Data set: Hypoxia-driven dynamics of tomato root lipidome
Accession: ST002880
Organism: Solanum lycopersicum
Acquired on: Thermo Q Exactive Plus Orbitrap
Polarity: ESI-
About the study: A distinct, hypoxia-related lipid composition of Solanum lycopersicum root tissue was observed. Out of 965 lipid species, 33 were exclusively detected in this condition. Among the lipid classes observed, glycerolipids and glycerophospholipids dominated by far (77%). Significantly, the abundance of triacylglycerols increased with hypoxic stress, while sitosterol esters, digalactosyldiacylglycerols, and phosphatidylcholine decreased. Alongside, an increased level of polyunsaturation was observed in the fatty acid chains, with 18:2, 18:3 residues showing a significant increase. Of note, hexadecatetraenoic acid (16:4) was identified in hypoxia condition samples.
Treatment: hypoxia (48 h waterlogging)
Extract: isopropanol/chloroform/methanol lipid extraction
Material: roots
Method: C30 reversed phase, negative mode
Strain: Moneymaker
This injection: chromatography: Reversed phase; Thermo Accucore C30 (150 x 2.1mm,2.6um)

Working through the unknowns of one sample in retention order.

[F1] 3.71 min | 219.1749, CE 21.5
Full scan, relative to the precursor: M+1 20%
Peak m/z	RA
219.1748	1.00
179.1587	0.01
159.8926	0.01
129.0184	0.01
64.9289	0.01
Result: Ion formula probably C15H23O-. This scan alone may not settle the call.

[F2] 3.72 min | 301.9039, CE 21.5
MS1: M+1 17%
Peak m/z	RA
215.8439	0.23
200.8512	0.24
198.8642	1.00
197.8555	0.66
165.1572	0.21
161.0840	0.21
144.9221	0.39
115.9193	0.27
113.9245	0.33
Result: Reads as inorganic or metal-containing ion. Estimated probability 0.80.

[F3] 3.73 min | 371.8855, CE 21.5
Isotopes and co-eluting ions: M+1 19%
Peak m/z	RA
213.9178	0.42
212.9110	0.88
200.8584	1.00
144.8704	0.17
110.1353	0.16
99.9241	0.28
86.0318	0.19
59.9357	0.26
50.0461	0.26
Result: Reads as inorganic or metal-containing ion. Estimated probability 0.80.

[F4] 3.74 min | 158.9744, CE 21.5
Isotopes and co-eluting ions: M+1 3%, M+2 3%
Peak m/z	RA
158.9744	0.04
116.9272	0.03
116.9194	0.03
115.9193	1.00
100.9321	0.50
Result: Reads as inorganic or metal-containing ion. Estimated probability 0.80.

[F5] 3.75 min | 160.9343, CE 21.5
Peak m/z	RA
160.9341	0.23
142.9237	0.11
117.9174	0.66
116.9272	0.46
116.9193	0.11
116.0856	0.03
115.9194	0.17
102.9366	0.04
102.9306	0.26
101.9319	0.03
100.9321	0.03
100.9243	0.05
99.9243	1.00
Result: Reads as inorganic or metal-containing ion. Estimated probability 0.80. The spectrum may be mixed.

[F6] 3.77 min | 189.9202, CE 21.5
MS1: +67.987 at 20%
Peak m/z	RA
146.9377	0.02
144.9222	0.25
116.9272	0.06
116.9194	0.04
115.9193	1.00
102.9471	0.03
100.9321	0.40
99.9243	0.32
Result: Reads as inorganic or metal-containing ion. Estimated probability 0.80.

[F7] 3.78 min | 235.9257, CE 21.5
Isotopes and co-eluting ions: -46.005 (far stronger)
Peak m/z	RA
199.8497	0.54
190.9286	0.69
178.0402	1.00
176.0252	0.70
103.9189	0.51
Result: Reads as inorganic or metal-containing ion. This scan alone may not settle the call. Estimated probability 0.78.

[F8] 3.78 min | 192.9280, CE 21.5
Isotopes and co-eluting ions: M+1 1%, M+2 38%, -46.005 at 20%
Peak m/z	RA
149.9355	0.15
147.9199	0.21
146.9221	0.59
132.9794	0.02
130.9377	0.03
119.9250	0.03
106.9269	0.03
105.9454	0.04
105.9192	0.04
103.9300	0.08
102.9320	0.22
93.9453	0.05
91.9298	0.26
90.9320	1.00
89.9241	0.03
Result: Reads as inorganic or metal-containing ion. Estimated probability 0.80.
